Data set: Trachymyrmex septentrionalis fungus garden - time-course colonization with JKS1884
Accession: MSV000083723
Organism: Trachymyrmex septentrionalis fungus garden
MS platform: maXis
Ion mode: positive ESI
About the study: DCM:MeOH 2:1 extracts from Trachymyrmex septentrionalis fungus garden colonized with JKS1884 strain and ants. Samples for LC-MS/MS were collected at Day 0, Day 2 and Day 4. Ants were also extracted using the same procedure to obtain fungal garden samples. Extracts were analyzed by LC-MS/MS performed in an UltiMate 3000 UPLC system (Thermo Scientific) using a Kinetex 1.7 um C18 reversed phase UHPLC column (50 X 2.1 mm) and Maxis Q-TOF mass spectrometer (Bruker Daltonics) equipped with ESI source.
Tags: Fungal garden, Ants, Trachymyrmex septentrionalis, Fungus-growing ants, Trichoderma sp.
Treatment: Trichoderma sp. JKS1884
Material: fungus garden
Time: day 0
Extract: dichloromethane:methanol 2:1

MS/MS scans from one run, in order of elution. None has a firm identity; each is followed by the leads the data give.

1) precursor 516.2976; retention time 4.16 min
126.0222   23 = C2H8NO3S+; 208.0647   100 = C7H14NO4S+; 213.1654   20 = C16H21+; 227.1405   13; 254.2033   12 = C19H26+•; 255.2046   15; 299.1631   31; 337.2522   26 = C24H33O+; 462.2642   26; 463.2582   16
What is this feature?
Tentatively Taurocholic acid, CC(CCC(=O)NCCS(=O)(=O)O)C1CCC2C3C(O)CC4CC(O)CCC4(C)C3CC(O)C12C or a related isomer (C26H45NO7S, [M+H]+). (p = 0.58)

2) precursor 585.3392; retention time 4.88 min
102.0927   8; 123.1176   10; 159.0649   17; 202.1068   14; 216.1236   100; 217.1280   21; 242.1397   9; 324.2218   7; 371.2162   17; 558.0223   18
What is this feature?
Low-mass fragments fit 123.1176 C9H15+, 102.0927 C5H12NO+. No formula scored well. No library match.

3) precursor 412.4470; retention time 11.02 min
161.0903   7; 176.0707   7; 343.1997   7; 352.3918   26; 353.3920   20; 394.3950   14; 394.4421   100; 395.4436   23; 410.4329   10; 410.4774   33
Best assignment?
C27H58NO+; most likely C27H57NO as [M+H]+. No structure assigned.

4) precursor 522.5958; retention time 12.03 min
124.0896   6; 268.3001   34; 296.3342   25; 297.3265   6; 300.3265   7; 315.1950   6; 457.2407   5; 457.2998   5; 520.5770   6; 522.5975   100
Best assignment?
Tentative composition C36H76N+.
